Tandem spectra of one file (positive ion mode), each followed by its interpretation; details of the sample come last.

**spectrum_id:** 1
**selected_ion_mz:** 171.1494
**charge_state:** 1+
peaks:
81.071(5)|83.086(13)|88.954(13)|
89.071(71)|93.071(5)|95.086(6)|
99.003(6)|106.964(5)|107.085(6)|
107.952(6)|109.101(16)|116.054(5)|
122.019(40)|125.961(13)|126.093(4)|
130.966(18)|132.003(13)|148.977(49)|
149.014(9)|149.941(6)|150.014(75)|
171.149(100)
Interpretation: Best ion formula, uncertain: C9H19N2O+. This spectrum alone may not be enough to confirm it. Some main peaks are unassigned, so the spectrum may be mixed. Retention 220 s.

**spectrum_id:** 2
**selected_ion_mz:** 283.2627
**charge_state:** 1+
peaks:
81.070(81) = C6H9+|83.086(69) = C6H11+|85.101(46) = C6H13+ (loss of C12H22O2)|
89.060(68)|93.071(28) = C7H9+ (loss of C11H26O2)|95.086(80) = C7H11+ (loss of C11H24O2)|
97.066(30) = C6H9O+ (loss of C12H26O)|97.101(72) = C7H13+ (loss of C11H22O2)|107.085(92) = C8H11+ (loss of C10H24O2)|
108.089(40)|109.101(65) = C8H13+ (loss of C10H22O2)|119.085(66) = C9H11+ (loss of C9H24O2)|
121.103(45)|123.117(46)|125.097(26)|
135.080(100)|135.117(44)|136.085(74)|
137.088(27)|139.114(28)|149.135(41)|
247.246(30)
Interpretation: Ion formula C18H35O2+; adduct and structure open. Confidence 1.00. Retention 220 s.

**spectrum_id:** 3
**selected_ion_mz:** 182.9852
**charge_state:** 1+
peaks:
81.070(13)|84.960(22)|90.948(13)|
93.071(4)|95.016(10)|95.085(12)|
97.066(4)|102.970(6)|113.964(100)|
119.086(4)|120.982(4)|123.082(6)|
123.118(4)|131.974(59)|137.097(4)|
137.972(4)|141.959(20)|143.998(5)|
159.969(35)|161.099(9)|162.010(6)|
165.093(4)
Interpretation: Reads as inorganic or metal-containing ion. Confidence 0.80. Retention 220 s.

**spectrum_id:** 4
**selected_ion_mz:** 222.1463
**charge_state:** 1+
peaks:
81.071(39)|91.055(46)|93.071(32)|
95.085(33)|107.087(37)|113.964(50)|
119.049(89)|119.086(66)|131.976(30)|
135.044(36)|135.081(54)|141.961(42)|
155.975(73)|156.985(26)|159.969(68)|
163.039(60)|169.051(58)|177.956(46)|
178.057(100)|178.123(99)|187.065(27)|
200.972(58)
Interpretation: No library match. No formula scored well. By mass alone: 95.085 C7H11+, 81.071 C6H9+. Retention 223 s.

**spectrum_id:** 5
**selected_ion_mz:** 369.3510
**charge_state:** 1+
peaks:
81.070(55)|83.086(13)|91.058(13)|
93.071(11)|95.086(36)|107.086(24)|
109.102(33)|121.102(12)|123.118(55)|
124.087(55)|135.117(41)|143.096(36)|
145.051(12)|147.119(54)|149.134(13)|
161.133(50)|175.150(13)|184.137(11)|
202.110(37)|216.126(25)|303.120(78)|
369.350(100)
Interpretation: Ion formula C27H45+; adduct and structure open. Retention 224 s.

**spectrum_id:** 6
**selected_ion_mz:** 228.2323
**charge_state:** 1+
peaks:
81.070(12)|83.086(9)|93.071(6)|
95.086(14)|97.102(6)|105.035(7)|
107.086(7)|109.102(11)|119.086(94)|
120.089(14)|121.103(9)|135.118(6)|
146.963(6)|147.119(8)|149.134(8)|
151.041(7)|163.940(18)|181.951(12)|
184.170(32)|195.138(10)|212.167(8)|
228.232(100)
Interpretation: Likely formula C14H29NO ([M+H]+, ion C14H30NO+). Retention 224 s.

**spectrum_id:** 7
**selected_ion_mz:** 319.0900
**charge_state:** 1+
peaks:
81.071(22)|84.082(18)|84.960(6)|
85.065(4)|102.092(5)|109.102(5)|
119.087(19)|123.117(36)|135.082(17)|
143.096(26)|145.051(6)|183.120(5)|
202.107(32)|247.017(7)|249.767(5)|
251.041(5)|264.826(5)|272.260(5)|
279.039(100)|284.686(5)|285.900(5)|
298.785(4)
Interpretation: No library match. No formula scored well. By mass alone: 84.082 C5H10N+, 81.071 C6H9+. Often a marker: 84.082 (lysine or pipecolate immonium); isomers are possible. Retention 225 s.

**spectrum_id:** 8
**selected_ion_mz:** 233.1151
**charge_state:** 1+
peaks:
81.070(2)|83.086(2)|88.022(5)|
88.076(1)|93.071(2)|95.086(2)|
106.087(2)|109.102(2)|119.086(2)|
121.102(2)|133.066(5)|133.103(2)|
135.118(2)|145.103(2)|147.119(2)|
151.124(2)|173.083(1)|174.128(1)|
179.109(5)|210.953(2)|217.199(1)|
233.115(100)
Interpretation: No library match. No formula scored well. By mass alone: 119.086 C9H11+, 95.086 C7H11+, 93.071 C7H9+, 88.076 C4H10NO+, 83.086 C6H11+, 81.070 C6H9+. Retention 229 s.

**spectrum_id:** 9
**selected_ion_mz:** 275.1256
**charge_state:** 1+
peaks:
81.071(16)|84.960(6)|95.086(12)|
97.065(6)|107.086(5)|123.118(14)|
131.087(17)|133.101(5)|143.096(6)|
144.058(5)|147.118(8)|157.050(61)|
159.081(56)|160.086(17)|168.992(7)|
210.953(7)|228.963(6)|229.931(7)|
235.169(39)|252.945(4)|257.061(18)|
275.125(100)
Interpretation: Ion formula C14H20NaO4+; adduct and structure open. Another ion of the same compound would help confirm this. Retention 230 s.

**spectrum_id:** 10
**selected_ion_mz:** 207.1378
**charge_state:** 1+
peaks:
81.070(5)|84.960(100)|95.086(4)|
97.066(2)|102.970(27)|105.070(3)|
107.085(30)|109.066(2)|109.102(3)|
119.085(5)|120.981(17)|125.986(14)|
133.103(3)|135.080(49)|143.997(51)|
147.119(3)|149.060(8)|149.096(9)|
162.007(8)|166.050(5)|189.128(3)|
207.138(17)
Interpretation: Likely formula C13H18O2 ([M+H]+, ion C13H19O2+). Some main peaks are unassigned, so the spectrum may be mixed. Retention 230 s.

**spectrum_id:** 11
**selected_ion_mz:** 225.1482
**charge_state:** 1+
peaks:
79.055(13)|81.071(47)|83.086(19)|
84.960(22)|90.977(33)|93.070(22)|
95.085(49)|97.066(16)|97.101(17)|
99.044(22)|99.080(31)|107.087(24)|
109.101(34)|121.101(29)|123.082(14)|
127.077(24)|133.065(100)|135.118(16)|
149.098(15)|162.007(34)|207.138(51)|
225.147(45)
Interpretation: Likely formula C13H20O3 ([M+H]+, ion C13H21O3+). Retention 230 s.

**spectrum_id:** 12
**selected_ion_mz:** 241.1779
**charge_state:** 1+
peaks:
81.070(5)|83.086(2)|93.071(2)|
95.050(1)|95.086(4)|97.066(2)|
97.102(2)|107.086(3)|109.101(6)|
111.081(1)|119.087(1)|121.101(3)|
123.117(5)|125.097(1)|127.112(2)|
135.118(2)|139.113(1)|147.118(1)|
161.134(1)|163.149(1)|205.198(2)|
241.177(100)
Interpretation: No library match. No formula scored well. By mass alone: 127.112 C8H15O+, 109.101 C8H13+, 107.086 C8H11+, 95.086 C7H11+. Retention 233 s.

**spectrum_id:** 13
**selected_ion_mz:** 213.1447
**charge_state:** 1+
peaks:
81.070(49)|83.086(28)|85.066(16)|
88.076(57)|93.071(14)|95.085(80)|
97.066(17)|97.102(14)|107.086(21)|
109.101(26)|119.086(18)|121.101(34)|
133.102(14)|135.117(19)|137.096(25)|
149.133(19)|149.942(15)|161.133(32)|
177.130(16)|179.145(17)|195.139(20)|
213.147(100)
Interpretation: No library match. No formula scored well. By mass alone: 97.102 C7H13+, 93.071 C7H9+. Retention 233 s.

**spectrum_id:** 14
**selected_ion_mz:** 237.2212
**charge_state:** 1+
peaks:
81.070(58) = C6H9+ (loss of C10H20O)|83.086(39) = C6H11+ (loss of C10H18O)|89.060(100)|
93.071(22) = C7H9+ (loss of C9H20O)|95.085(78) = C7H11+ (loss of C9H18O)|97.066(24) = C6H9O+ (loss of C10H20)|
97.101(38) = C7H13+ (loss of C9H16O)|105.034(34)|107.086(27) = C8H11+ (loss of C8H18O)|
109.101(45) = C8H13+ (loss of C8H16O)|119.087(23)|121.101(43)|
123.082(22)|123.117(29)|133.086(51)|
135.117(30)|137.134(18)|149.134(24)|
156.140(28)|163.075(33)|219.211(37) = C16H27+ (loss of H2O)|
237.221(52) = C16H29O+ precursor
Interpretation: Ion formula C16H29O+; adduct and structure open. Confidence 1.00. Retention 234 s.

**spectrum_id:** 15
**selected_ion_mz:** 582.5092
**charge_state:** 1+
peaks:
81.070(20) = C6H9+|83.086(10) = C6H11+|84.081(11)|
93.071(8) = C7H9+|95.085(15) = C7H11+|97.101(12) = C7H13+|
102.091(20)|111.082(10)|121.101(16)|
123.117(18)|135.117(13)|149.134(4)|
202.108(16) = C9H16NO4+|216.126(17)|219.214(7)|
303.120(100)|304.123(13)|311.257(78) = C19H35O3+|
312.266(17)|325.727(7)|476.324(7)|
547.481(10)
Interpretation: Ion formula C35H68NO5+; adduct and structure open. Likely class: Glycerolipids. Confidence 0.99. Retention 235 s.

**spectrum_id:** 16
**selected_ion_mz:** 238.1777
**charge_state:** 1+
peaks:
81.070(63) = C6H9+ (loss of C6H16NNaO2)|83.085(32) = C6H11+ (loss of C6H14NNaO2)|85.102(20) = C6H13+ (loss of C6H12NNaO2)|
89.060(100)|95.085(69) = C7H11+ (loss of C5H14NNaO2)|97.101(22) = C7H13+ (loss of C5H12NNaO2)|
105.034(75)|107.085(23) = C8H11+ (loss of C4H14NNaO2)|109.101(35) = C8H13+ (loss of C4H12NNaO2)|
121.102(27)|123.080(37) = C8H11O+ (loss of C4H14NNaO)|123.118(14)|
125.097(13)|133.066(15)|133.086(53)|
135.118(16)|149.134(13)|161.135(13)|
163.075(77)|219.214(13)|221.154(24)|
238.178(90) = C12H25NNaO2+ precursor
Interpretation: Likely formula C12H25NO2 ([M+Na]+, ion C12H25NNaO2+). Another ion of the same compound would help confirm this. Confidence 0.83. Retention 236 s.

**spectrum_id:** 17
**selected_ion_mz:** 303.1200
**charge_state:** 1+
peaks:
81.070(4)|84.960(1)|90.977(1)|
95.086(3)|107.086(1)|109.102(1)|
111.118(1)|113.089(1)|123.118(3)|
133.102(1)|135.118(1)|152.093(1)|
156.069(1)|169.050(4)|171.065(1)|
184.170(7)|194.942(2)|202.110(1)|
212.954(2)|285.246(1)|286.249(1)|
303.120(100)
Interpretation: Best ion formula, uncertain: C15H20NaO5+. Retention 236 s.

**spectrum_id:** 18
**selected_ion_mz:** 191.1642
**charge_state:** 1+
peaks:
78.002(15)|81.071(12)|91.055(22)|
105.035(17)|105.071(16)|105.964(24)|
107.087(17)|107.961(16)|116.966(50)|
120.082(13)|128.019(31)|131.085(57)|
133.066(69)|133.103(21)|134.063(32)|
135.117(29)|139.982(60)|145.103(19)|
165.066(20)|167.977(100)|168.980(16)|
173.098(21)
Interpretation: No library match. No formula scored well. Retention 237 s.

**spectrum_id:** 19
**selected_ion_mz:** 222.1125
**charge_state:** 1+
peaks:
81.070(16) = C6H9+ (loss of C6H7NO3)|87.044(32) = C4H7O2+ (loss of C8H9NO)|91.054(18) = C7H7+ (loss of C5H9NO3)|
93.070(16) = C7H9+ (loss of C5H7NO3)|95.086(16) = C7H11+ (loss of C5H5NO3)|107.085(15) = C8H11+ (loss of C4H5NO3)|
109.101(13) = C8H13+ (loss of C4H3NO3)|113.964(22)|119.049(45) = C8H7O+ (loss of C4H9NO2)|
121.101(15)|123.080(22) = C8H11O+ (loss of C4H5NO2)|131.976(17)|
135.046(11)|141.959(26)|151.075(48) = C9H11O2+ (loss of C3H5NO)|
155.975(30)|159.969(32)|163.039(18) = C9H7O3+ (loss of C3H9N)|
177.956(23)|178.123(34) = C11H16NO+ (loss of CO2)|200.972(24)|
222.113(100) = C12H16NO3+ precursor
Interpretation: Likely formula C12H15NO3 ([M+H]+, ion C12H16NO3+). Confidence 0.90. Retention 237 s.
Structure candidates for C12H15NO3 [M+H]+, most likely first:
Metaxalone, Cc1cc(C)cc(OCC2CN=C(O)O2)c1 0.26
not listed 0.74

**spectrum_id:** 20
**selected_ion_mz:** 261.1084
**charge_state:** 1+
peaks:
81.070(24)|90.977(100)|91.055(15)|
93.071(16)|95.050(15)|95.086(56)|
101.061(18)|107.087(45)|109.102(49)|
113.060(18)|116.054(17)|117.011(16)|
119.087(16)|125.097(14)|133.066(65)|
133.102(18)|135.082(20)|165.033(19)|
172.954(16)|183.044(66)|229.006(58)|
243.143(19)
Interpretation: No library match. No formula scored well. By mass alone: 113.060 C6H9O2+, 95.086 C7H11+, 95.050 C6H7O+, 91.055 C7H7+, 81.070 C6H9+. Retention 237 s.

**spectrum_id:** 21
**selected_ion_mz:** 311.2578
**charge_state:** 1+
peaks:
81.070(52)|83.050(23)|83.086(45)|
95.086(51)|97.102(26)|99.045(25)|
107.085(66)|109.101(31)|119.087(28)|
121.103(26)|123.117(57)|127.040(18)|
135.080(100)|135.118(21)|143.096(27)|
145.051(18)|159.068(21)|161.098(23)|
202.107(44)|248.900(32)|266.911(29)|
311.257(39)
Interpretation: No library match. No formula scored well. By mass alone: 109.101 C8H13+, 107.085 C8H11+, 97.102 C7H13+, 95.086 C7H11+, 83.086 C6H11+, 81.070 C6H9+. Retention 237 s.

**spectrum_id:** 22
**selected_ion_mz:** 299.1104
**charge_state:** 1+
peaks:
81.070(25) = C6H9+|83.049(28) = C5H7O+|83.086(13) = C6H11+|
85.029(33) = C4H5O2+|89.060(32) = C4H9O2+|95.086(29) = C7H11+|
97.102(13)|107.086(61) = C8H11+ (loss of C4H9NaO7)|109.102(15)|
111.045(18)|119.087(12)|123.117(19)|
129.055(46) = C6H9O3+ (loss of C6H11NaO4)|131.087(10)|133.086(22) = C6H13O3+ (loss of C6H7NaO4)|
135.080(97) = C9H11O+ (loss of C3H9NaO6)|136.086(11)|147.065(23) = C6H11O4+ (loss of C6H9NaO3)|
159.083(24)|165.078(13)|283.180(17)|
299.109(100) = C12H20NaO7+ precursor
Interpretation: Likely formula C12H20O7 ([M+Na]+, ion C12H20NaO7+). This scan alone may not settle the call. Confidence 0.74. Retention 239 s.
Structure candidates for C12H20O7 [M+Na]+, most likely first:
3R-[3R-(3R-Hydroxybutyryloxy)-butyryloxy)buteric acid, CC(O)CC(=O)OC(C)CC(=O)OC(C)CC(=O)O 0.35
not listed 0.65

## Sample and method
Organisms in the study include: Homo sapiens, Propionibacterium acnes
Instrument: Q Exactive
Preparation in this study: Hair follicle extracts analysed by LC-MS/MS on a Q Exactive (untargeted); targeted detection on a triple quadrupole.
Title: hair follicles propimycin detection
